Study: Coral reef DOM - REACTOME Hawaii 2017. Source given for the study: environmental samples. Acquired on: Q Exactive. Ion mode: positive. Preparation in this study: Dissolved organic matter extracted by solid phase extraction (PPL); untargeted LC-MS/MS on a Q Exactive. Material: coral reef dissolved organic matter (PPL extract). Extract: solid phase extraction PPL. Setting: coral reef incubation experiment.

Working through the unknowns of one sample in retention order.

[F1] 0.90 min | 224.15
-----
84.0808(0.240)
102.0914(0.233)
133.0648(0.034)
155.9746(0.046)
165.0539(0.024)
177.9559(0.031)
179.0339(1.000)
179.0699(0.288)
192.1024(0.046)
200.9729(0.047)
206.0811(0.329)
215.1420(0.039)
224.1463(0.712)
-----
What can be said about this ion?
By mass alone: 102.0914 C5H12NO+.

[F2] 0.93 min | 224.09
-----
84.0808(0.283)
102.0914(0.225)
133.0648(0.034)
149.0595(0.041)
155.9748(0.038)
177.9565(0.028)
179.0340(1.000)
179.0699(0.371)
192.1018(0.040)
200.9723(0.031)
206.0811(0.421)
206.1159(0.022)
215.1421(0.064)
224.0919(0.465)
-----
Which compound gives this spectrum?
By mass alone: 102.0914 C5H12NO+, 84.0808 C5H10N+. Possible markers: 84.0808 (lysine or pipecolate immonium).

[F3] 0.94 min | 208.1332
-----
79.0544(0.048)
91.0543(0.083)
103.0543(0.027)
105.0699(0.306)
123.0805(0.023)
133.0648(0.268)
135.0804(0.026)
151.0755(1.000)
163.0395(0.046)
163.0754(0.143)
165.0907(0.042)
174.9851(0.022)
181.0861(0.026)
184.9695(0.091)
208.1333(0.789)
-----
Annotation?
By mass alone: 105.0699 C8H9+, 91.0543 C7H7+.

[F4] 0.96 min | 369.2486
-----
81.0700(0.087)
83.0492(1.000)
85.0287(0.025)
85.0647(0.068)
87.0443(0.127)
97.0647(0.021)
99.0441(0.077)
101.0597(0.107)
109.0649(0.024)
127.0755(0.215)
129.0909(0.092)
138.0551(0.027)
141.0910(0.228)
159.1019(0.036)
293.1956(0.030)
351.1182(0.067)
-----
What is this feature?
By mass alone: 141.0910 C8H13O2+, 129.0909 C7H13O2+, 127.0755 C7H11O2+, 101.0597 C5H9O2+, 99.0441 C5H7O2+, 87.0443 C4H7O2+, 85.0647 C5H9O+, 83.0492 C5H7O+, 81.0700 C6H9+.

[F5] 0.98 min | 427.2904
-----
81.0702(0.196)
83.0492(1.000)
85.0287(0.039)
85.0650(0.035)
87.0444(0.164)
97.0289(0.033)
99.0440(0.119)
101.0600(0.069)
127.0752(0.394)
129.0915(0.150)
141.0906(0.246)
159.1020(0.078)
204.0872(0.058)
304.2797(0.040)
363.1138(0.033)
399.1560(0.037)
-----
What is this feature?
By mass alone: 159.1020 C8H15O3+, 129.0915 C7H13O2+, 127.0752 C7H11O2+, 101.0600 C5H9O2+, 99.0440 C5H7O2+, 87.0444 C4H7O2+, 83.0492 C5H7O+, 81.0702 C6H9+.

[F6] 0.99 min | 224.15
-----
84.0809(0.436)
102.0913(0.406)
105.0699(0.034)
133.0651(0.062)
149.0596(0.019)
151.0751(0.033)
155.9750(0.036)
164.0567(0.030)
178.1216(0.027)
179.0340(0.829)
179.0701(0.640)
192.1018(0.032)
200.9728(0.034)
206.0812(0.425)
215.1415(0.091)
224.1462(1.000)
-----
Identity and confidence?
By mass alone: 102.0913 C5H12NO+.

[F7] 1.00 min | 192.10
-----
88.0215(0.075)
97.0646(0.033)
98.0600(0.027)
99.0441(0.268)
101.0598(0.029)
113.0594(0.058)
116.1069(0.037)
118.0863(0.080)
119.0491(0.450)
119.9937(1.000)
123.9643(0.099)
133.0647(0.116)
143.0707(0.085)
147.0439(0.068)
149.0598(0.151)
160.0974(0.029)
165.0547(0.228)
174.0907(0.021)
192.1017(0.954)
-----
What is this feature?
By mass alone: 118.0863 C5H12NO2+, 99.0441 C5H7O2+.

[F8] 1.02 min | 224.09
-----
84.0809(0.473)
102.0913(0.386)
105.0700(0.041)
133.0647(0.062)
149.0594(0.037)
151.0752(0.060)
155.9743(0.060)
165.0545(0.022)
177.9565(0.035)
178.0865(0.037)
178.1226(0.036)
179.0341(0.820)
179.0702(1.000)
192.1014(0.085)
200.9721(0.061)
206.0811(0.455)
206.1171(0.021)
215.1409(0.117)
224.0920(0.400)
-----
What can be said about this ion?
By mass alone: 102.0913 C5H12NO+, 84.0809 C5H10N+. Possible markers: 84.0809 (lysine or pipecolate immonium).

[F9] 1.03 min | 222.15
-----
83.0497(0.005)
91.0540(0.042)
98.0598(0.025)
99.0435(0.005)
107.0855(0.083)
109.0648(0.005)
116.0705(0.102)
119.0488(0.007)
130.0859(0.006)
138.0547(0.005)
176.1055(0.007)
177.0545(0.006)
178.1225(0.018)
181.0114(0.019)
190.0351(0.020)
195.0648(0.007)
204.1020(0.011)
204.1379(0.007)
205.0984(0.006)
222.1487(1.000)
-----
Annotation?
By mass alone: 116.0705 C5H10NO2+, 107.0855 C8H11+, 98.0598 C5H8NO+, 91.0540 C7H7+, 83.0497 C5H7O+. Possible markers: 91.0540 (benzyl or tropylium).

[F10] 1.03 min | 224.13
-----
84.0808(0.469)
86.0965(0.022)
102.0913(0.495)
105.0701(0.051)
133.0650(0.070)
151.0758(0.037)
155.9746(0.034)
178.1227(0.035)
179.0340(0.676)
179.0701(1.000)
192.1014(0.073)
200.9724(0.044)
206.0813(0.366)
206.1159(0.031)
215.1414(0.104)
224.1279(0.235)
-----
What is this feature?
By mass alone: 105.0701 C8H9+, 102.0913 C5H12NO+, 84.0808 C5H10N+. Possible markers: 84.0808 (lysine or pipecolate immonium).

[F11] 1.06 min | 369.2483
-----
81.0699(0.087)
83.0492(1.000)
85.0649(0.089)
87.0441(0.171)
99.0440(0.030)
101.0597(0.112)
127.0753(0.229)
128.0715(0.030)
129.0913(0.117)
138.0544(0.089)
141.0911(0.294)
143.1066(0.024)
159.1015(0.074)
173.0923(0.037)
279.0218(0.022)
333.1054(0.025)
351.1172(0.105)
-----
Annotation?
By mass alone: 159.1015 C8H15O3+, 141.0911 C8H13O2+, 129.0913 C7H13O2+, 127.0753 C7H11O2+, 101.0597 C5H9O2+, 87.0441 C4H7O2+, 85.0649 C5H9O+, 83.0492 C5H7O+, 81.0699 C6H9+.

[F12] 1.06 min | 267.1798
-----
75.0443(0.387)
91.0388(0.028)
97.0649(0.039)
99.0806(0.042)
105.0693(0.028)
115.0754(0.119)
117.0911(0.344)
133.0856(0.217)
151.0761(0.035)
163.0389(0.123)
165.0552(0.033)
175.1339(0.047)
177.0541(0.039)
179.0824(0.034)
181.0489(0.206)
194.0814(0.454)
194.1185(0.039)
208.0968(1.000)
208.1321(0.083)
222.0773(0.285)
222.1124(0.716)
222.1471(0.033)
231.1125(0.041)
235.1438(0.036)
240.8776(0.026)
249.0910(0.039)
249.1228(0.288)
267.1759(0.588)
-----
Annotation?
By mass alone: 117.0911 C6H13O2+, 75.0443 C3H7O2+.

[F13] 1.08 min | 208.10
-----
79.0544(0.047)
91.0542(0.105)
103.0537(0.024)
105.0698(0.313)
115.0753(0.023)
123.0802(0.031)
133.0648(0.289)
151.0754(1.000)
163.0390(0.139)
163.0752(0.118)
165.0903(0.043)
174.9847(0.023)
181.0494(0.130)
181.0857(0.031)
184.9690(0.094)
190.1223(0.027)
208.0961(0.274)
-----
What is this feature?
No confident match or formula.

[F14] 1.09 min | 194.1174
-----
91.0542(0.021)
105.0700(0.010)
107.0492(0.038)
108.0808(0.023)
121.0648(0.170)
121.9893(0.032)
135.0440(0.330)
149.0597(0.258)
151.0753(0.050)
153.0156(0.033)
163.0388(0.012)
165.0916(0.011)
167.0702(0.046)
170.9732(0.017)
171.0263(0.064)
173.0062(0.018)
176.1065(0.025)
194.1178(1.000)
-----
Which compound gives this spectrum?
By mass alone: 121.0648 C8H9O+, 108.0808 C7H10N+, 107.0492 C7H7O+, 91.0542 C7H7+.

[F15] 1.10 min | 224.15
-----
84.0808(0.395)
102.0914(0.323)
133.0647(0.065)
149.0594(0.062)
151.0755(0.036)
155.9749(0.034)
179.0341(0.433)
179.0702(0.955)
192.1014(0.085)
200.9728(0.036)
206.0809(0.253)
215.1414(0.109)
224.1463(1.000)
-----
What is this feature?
By mass alone: 102.0914 C5H12NO+.
